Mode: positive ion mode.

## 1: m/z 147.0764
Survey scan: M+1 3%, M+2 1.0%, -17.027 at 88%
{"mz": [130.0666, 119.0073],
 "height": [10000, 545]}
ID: Composition C5H11N2O3+; not identified further. Another ion of the same compound would help confirm this. Some main peaks are unassigned, so the spectrum may be mixed. Retention time: 6.1 min. Energy setting: 35.

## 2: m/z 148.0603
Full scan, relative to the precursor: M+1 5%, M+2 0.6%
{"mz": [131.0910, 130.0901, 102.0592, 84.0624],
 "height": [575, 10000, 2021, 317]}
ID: Tentative composition C5H10NO4+. Some main peaks are unassigned, so the spectrum may be mixed. Retention time: 6.0 min. Energy setting: 35.

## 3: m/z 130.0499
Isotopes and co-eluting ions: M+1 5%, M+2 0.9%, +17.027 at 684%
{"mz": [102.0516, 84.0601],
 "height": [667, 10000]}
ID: Composition C5H8NO3+; not identified further. Some main peaks are unassigned, so the spectrum may be mixed. Retention time: 5.8 min. Energy setting: 35.

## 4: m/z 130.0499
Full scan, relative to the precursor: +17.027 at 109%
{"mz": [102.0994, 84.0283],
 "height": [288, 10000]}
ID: Tentative composition C5H8NO3+. Another ion of the same compound would help confirm this. Some main peaks are unassigned, so the spectrum may be mixed. Retention time: 6.1 min. Energy setting: 35.

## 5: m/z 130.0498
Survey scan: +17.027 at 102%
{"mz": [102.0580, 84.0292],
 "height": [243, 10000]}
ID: Tentative composition C5H8NO3+. Some main peaks are unassigned, so the spectrum may be mixed. Retention time: 6.0 min. Energy setting: 35.

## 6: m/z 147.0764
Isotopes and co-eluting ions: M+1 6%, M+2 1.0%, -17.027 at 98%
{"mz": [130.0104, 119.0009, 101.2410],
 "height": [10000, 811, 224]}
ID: Tentative composition C5H11N2O3+. This scan alone may not settle the call. Some main peaks are unassigned, so the spectrum may be mixed. Retention time: 6.0 min. Energy setting: 35.

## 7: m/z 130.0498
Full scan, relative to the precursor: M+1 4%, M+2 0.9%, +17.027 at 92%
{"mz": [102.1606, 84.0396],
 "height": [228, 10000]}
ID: Tentative composition C5H8NO3+. Another ion of the same compound would help confirm this. Some main peaks are unassigned, so the spectrum may be mixed. Retention time: 6.0 min. Energy setting: 35.

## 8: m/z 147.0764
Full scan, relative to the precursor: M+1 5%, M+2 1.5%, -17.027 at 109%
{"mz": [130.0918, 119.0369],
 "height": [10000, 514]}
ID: Tentative composition C5H11N2O3+. This scan alone may not settle the call. Some main peaks are unassigned, so the spectrum may be mixed. Retention time: 6.0 min. Energy setting: 35.

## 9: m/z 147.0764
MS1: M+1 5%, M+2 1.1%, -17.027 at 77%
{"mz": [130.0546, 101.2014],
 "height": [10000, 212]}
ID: Tentative composition C5H11N2O3+. This scan alone may not settle the call. Some main peaks are unassigned, so the spectrum may be mixed. Retention time: 6.0 min. Energy setting: 35.

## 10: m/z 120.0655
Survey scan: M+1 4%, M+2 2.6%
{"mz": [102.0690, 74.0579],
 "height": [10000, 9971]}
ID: Tentative composition C4H10NO3+. This scan alone may not settle the call. Some main peaks are unassigned, so the spectrum may be mixed. Retention time: 5.9 min. Energy setting: 35.

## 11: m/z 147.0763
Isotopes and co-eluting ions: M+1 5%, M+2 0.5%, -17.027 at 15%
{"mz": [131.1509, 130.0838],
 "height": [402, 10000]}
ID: Tentative composition C5H11N2O3+. Another ion of the same compound would help confirm this. Some main peaks are unassigned, so the spectrum may be mixed. Retention time: 5.8 min. Energy setting: 35.

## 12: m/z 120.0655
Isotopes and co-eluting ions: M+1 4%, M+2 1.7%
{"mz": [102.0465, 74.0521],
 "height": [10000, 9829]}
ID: Tentative composition C4H10NO3+. Some main peaks are unassigned, so the spectrum may be mixed. Retention time: 5.9 min. Energy setting: 35.

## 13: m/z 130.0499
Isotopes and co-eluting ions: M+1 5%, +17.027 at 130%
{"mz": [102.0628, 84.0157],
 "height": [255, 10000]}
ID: Tentative composition C5H8NO3+. Another ion of the same compound would help confirm this. Some main peaks are unassigned, so the spectrum may be mixed. Retention time: 6.0 min. Energy setting: 35.

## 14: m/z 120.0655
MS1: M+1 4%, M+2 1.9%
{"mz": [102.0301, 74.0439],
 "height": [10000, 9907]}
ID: Tentative composition C4H10NO3+. This scan alone may not settle the call. Estimated probability 0.90. Retention time: 5.9 min. Energy setting: 35.

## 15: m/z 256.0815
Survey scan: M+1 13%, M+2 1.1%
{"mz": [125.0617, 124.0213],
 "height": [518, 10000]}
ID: Composition C11H14NO6+; not identified further. This scan alone may not settle the call. Some main peaks are unassigned, so the spectrum may be mixed. Retention time: 7.0 min. Energy setting: 35.

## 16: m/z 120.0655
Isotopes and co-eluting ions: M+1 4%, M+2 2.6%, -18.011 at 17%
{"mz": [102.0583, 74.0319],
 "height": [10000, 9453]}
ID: Tentative composition C4H10NO3+. Retention time: 6.0 min. Energy setting: 35.

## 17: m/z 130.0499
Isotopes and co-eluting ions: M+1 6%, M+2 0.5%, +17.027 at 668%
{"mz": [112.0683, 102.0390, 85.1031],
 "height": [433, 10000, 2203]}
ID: Tentative composition C5H8NO3+. Some main peaks are unassigned, so the spectrum may be mixed. Retention time: 5.9 min. Energy setting: 35.

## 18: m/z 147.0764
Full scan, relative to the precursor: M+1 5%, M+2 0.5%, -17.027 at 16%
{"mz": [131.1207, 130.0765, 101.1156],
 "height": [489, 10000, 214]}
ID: Tentative composition C5H11N2O3+. Some main peaks are unassigned, so the spectrum may be mixed. Retention time: 5.9 min. Energy setting: 35.

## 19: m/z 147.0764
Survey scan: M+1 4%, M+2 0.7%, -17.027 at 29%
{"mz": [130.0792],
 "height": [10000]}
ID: Composition C5H11N2O3+; not identified further. This scan alone may not settle the call. Some main peaks are unassigned, so the spectrum may be mixed. Retention time: 5.9 min. Energy setting: 35.

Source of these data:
Listed for the study as a whole: Physcomitrium patens, blank sample
Instrument: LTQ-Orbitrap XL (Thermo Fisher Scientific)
Sample: tissue: gametophore; treatment: 34S treatment; strain: Gransden
Dataset: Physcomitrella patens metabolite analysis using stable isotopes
